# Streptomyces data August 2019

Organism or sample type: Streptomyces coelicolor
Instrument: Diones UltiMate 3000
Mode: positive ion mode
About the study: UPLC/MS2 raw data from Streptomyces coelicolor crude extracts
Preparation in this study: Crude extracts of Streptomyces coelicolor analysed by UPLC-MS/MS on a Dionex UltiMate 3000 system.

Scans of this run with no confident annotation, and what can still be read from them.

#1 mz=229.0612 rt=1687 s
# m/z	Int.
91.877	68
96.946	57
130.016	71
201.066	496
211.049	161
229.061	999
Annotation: Neutral losses: H2O to 211.049, CO to 201.066. C12H9N2O3+; most likely C12H8N2O3 as [M+H]+. No structure assigned.
Structure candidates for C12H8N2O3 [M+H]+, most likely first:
3-(furan-2-yl)-8-hydroxy-1H-quinoxalin-2-one, O=c1[nH]c2c(O)cccc2nc1-c1ccco1, p=8%
1,8-Phenazinediol-10-oxide, O=c1ccc2nc3cccc(O)c3n(O)c-2c1, p=3%
other, p=89%

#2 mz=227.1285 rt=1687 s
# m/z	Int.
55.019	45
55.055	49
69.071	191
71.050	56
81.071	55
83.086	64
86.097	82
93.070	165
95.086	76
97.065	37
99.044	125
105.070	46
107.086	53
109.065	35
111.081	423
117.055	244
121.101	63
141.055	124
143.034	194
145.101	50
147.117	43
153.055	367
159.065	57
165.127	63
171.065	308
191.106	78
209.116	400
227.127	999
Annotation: Neutral losses: 2 H2O to 191.106, C4H8 to 171.065, C5H8 to 159.065, C5H8O4 to 95.086. Fragments with one fitting formula: 153.055 C8H9O3+, 143.034 C6H7O4+, 141.055 C7H9O3+, 117.055 C5H9O3+, 111.081 C7H11O+, 99.044 C5H7O2+, 93.070 C7H9+, 86.097 C5H12N+. Commonly read as 86.097 (leucine or isoleucine immonium), though other structures fit. Formula: undetermined. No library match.

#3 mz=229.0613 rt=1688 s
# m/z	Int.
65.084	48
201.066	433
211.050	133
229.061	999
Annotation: Neutral losses: H2O to 211.050, CO to 201.066. Fragment formulas: 211.050 C12H7N2O2+, 201.066 C11H9N2O2+. C12H9N2O3+; most likely C12H8N2O3 as [M+H]+. No structure assigned.
Structure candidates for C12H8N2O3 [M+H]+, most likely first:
3-(furan-2-yl)-8-hydroxy-1H-quinoxalin-2-one, O=c1[nH]c2c(O)cccc2nc1-c1ccco1, p=28%
1,8-Phenazinediol-10-oxide, O=c1ccc2nc3cccc(O)c3n(O)c-2c1, p=6%
other, p=66%
